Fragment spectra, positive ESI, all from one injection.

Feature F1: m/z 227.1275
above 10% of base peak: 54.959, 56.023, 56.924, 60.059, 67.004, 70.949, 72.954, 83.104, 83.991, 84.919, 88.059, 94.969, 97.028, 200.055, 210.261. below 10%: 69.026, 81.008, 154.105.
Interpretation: The ion is C12H19O4+. This scan alone may not settle the call. Some main peaks are unassigned, so the spectrum may be mixed. Elutes at 1796 s.

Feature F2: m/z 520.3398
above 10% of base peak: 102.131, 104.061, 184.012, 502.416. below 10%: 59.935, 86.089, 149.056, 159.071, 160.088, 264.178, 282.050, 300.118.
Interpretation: The ion is C26H51NO7P+. Likely class: Glycerophospholipids. This scan alone may not settle the call. Elutes at 1797 s.
Assigned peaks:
- 104.061 C8H8+•

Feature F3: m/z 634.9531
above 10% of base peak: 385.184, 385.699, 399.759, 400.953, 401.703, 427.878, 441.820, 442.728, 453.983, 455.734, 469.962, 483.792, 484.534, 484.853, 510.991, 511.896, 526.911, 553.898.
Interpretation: Reads as inorganic or metal-containing ion. Elutes at 1796 s.

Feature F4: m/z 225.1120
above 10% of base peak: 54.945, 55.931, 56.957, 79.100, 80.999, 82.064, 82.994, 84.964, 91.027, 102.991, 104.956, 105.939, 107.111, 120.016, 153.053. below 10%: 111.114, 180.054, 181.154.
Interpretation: The ion is C12H17O4+. This scan alone may not settle the call. Some main peaks are unassigned, so the spectrum may be mixed. Elutes at 1799 s.

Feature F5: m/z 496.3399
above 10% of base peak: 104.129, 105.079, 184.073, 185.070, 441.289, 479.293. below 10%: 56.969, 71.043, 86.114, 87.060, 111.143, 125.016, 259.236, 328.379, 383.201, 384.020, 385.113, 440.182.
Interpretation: The ion is C24H51NO7P+. Elutes at 1799 s.

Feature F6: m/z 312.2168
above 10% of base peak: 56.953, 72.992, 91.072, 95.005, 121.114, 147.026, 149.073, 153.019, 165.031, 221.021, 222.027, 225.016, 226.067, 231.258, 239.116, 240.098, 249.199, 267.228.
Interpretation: Tentative composition C17H30NO4+. Some main peaks are unassigned, so the spectrum may be mixed. Elutes at 1799 s.

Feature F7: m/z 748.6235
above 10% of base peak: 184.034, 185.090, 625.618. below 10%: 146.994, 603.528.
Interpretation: Tentative composition C42H87NO7P+. This scan alone may not settle the call. Some main peaks are unassigned, so the spectrum may be mixed. Elutes at 1797 s.

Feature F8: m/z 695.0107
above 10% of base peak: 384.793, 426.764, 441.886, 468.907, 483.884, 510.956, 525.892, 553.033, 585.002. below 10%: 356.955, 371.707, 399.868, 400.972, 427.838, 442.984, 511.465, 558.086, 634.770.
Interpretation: Reads as inorganic or metal-containing ion. Elutes at 1796 s.

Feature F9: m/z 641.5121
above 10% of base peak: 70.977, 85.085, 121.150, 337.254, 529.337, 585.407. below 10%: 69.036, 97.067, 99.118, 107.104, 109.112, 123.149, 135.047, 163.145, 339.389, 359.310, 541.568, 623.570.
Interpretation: The ion is C39H70NaO5+. Another ion of the same compound would help confirm this. Elutes at 1798 s.

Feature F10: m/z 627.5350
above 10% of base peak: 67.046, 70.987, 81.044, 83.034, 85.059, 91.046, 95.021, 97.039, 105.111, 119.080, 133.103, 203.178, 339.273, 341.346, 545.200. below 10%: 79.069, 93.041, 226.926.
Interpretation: No confident match or formula. Elutes at 1796 s.

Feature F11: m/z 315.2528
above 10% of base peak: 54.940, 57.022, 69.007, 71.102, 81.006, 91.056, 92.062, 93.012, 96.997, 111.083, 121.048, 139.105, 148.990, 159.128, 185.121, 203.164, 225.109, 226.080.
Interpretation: Tentative composition C18H35O4+. Some main peaks are unassigned, so the spectrum may be mixed. Elutes at 1797 s.

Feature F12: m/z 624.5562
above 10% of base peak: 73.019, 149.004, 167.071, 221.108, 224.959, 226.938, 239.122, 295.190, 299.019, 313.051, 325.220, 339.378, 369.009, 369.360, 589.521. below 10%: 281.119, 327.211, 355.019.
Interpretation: Tentative composition C38H74NO5+. This scan alone may not settle the call. Some main peaks are unassigned, so the spectrum may be mixed. Elutes at 1795 s.

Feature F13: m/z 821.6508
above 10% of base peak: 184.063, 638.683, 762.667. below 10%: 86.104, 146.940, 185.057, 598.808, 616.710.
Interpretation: Likely the lipid SM 41:2;O2 (C46H91N2O6P, [M+Na]+). This scan alone may not settle the call. Elutes at 1797 s.
Assigned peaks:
- 184.063 C11H8N2O+•

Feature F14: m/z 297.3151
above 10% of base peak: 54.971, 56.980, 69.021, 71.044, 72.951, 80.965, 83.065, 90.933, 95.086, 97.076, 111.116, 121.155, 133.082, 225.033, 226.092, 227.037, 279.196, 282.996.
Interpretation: Unknown. Elutes at 1798 s.

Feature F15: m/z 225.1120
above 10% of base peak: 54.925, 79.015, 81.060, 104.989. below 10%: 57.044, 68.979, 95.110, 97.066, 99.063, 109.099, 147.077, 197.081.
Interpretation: The ion is C12H17O4+. This scan alone may not settle the call. Some main peaks are unassigned, so the spectrum may be mixed. Elutes at 1797 s.

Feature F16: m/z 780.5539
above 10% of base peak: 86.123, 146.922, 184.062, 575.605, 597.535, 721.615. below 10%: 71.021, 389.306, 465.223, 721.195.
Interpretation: Tentative composition C44H79NO8P+. Elutes at 1798 s.

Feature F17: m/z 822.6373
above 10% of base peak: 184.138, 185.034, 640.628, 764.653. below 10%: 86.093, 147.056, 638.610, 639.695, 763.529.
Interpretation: Tentative composition C48H89NO7P+. Elutes at 1798 s.

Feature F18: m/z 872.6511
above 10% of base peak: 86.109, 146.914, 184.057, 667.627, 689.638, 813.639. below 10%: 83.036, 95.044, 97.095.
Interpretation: Likely formula C50H92NO7P ([M+Na]+, ion C50H92NNaO7P+). Likely class: Glycerophospholipids. This scan alone may not settle the call. Elutes at 1798 s.
Assigned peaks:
- 813.639 C50H88NO5P+•
- 689.638 C43H86NaO4+ (C7H6NO3P lost)
- 184.057 C6H11NNaO4+

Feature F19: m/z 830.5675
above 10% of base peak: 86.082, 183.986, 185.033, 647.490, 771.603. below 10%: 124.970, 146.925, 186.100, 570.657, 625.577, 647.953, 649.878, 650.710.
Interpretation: Tentative composition C46H82NNaO8P+. Elutes at 1797 s.

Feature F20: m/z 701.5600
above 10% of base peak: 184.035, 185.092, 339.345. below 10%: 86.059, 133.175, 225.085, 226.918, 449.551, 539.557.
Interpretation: Tentative composition C39H78N2O6P+. This scan alone may not settle the call. Elutes at 1799 s.

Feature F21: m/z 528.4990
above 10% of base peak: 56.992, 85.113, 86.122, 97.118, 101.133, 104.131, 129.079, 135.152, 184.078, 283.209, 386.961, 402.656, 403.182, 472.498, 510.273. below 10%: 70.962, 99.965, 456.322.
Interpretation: Tentative composition C32H66NO4+. Some main peaks are unassigned, so the spectrum may be mixed. Elutes at 1798 s.

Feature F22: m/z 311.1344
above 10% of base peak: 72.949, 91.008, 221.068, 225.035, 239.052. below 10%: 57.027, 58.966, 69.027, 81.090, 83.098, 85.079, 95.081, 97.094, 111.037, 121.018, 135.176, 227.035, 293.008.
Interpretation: Reads as siloxane background ion. This scan alone may not settle the call. Elutes at 1798 s.

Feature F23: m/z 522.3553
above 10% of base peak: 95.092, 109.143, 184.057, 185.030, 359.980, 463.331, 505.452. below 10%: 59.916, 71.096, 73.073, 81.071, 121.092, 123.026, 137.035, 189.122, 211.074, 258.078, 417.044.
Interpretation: Tentative composition C26H53NO7P+. Elutes at 1797 s.

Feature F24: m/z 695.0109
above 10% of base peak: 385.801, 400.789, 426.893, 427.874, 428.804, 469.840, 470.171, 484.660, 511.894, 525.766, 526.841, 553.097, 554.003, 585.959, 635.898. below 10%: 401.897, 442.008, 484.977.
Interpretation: Reads as inorganic or metal-containing ion. Elutes at 1798 s.

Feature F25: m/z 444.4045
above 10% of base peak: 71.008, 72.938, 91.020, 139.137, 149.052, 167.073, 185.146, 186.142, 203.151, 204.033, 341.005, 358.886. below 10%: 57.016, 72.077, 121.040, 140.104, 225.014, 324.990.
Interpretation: Tentative composition C26H54NO4+. Some main peaks are unassigned, so the spectrum may be mixed. Elutes at 1796 s.

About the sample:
Species: Homo sapiens
Mass spectrometer: Orbitrap Eclipse
Method: MS/MS in quadrupole linear ion trap
Material: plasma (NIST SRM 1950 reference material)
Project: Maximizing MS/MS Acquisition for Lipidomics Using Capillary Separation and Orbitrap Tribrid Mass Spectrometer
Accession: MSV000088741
